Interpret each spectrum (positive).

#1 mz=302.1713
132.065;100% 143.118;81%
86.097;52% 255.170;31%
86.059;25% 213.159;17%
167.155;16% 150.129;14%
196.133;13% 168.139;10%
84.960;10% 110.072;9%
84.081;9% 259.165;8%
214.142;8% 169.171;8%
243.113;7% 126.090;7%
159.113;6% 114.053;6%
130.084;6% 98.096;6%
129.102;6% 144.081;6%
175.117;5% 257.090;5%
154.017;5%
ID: Likely formula C13H23N3O5 ([M+H]+, ion C13H24N3O5+). Likely class: Carboxylic acids and derivatives. A better scan would help confirm this. tR 2.9 min.
Structure candidates for C13H23N3O5 [M+H]+, most likely first: CC(C)CC(NC(=O)CN)C(=O)N1CC(O)CC1C(=O)O, p=0.08; CCC(C)C(NC(=O)CN)C(=O)N1CC(O)CC1C(=O)O (in silico), p=0.03; other, p=0.89
Annotated peaks: m/z 84.081 C5H10N+; m/z 86.059 C4H8NO+; m/z 86.097 C5H12N+; m/z 98.096 C6H12N+; m/z 110.072 C5H8N3+; m/z 129.102 C6H13N2O+; m/z 132.065 C5H10NO3+; m/z 143.118 C7H15N2O+; m/z 144.081 C10H10N+; m/z 159.113 C7H15N2O2+; m/z 167.155 C10H19N2+; m/z 168.139 C10H18NO+; m/z 196.133 C11H18NO2+; m/z 259.165 C12H23N2O4+ loss of HNCO

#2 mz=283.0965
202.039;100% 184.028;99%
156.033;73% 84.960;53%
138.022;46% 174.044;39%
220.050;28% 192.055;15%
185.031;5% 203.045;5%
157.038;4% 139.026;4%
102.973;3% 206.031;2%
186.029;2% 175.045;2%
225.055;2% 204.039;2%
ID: Likely calcium adduct ion: CaC11H19N2O4+. tR 1.3 min.

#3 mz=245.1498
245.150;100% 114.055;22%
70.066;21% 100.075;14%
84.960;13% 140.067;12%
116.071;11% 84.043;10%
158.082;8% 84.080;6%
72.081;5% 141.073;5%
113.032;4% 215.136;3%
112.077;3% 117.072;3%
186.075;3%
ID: Composition C11H21N2O4+; not identified further. A better scan would help confirm this. tR 0.4 min.
Annotated peaks: m/z 70.066 C4H8N+; m/z 72.081 C4H10N+; m/z 84.080 C5H10N+; m/z 100.075 C5H10NO+; m/z 112.077 C6H10NO+; m/z 114.055 C5H8NO2+; m/z 116.071 C5H10NO2+; m/z 158.082 C7H12NO3+ loss of C4H9NO; m/z 245.150 C11H21N2O4+ (precursor)

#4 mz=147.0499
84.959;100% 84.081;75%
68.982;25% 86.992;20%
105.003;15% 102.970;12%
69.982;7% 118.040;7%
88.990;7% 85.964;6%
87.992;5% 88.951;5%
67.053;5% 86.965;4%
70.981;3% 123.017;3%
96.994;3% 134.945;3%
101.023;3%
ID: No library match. Formula: undetermined. Neutral losses: C3H6 to 105.003. tR 0.2 min.

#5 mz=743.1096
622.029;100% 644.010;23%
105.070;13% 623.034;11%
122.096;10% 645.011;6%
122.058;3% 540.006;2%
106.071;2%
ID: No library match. Formula: undetermined. By mass alone: 122.096 C8H12N+, 105.070 C8H9+. tR 1.6 min.

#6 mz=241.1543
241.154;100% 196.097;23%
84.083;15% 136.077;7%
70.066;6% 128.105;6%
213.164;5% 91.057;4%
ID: Composition C12H21N2O3+; not identified further. A better scan would help confirm this. tR 0.7 min.

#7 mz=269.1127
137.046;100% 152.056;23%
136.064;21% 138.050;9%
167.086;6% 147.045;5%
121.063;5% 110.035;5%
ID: Best ion formula, uncertain: C12H17N2O5+. A better scan would help confirm this. tR 0.9 min.

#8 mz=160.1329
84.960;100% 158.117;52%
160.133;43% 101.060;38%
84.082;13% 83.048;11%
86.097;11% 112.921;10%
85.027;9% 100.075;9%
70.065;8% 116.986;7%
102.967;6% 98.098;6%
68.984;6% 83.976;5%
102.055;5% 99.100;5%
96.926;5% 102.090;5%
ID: Composition C8H18NO2+; not identified further. A better scan would help confirm this. tR 0.3 min.

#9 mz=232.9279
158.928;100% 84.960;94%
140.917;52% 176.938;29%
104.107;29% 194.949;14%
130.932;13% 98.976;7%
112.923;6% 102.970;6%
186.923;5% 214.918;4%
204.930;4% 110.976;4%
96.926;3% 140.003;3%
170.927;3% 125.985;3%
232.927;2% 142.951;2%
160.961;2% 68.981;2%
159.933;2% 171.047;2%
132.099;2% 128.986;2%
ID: Reads as inorganic or metal-containing ion. tR 0.2 min.

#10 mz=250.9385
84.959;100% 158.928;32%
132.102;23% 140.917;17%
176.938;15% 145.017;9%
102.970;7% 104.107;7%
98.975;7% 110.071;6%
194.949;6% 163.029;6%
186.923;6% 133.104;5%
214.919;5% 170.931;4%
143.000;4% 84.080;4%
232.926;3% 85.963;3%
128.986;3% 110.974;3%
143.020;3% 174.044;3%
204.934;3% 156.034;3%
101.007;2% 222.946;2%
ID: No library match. Formula: undetermined. Neutral losses: C2H2O3 to 176.938. tR 0.2 min.

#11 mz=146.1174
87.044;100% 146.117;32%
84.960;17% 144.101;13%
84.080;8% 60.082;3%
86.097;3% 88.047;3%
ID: Tentatively Acetylcholine, CC(=O)OCC[N+](C)(C)C (C7H16NO2, [M]+). tR 0.3 min.
Structure candidates for C7H16NO2 [M]+, most likely first: Acetylcholine, CC(=O)OCC[N+](C)(C)C, p=0.57; Deoxycarnitine, C[N+](C)(C)CCCC(=O)O, p=0.09; other, p=0.34
Annotated peaks: m/z 84.080 C5H10N+ loss of C2H6O2; m/z 87.044 C4H7O2+ loss of C3H9N; m/z 146.117 C7H16NO2+ (precursor)

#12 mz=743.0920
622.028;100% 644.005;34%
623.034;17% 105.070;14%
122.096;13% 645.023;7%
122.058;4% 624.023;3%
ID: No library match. Formula: undetermined. By mass alone: 122.096 C8H12N+, 105.070 C8H9+. tR 1.7 min.

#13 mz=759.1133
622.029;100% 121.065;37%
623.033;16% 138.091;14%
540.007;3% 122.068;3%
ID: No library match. Formula: undetermined. By mass alone: 138.091 C8H12NO+, 121.065 C8H9O+. tR 0.6 min.

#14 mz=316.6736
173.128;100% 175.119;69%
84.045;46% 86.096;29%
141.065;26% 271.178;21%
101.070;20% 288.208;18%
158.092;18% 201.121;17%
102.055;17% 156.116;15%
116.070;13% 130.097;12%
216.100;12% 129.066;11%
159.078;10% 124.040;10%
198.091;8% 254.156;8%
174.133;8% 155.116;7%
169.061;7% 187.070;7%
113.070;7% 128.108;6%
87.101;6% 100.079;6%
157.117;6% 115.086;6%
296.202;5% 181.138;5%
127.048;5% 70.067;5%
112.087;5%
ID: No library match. Formula: undetermined. By mass alone: 116.070 C5H10NO2+, 115.086 C5H11N2O+, 113.070 C5H9N2O+, 102.055 C4H8NO2+, 86.096 C5H12N+, 84.045 C4H6NO+. Possible markers: 86.096 (leucine or isoleucine immonium), 84.045 (glutamate or glutamine fragment). tR 2.8 min.

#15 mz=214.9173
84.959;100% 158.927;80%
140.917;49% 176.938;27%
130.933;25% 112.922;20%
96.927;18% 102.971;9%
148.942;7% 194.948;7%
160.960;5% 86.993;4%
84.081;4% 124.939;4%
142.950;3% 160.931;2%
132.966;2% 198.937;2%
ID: Reads as inorganic or metal-containing ion. tR 0.2 min.

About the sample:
Source: Acinonyx jubatus
Mass spectrometer: maXis
Preparation in this study: Dried feces extracted with methanol-water (1:1); sulfadimethoxine internal standard; C18 reverse-phase UHPLC with Bruker maXis Impact HD, positive ESI, data-dependent MS/MS.
Time: DAY 6
Treatment: diet change to new meat diet
Health: healthy
Material: feces
Method: C18 positive ESI maXis
Project: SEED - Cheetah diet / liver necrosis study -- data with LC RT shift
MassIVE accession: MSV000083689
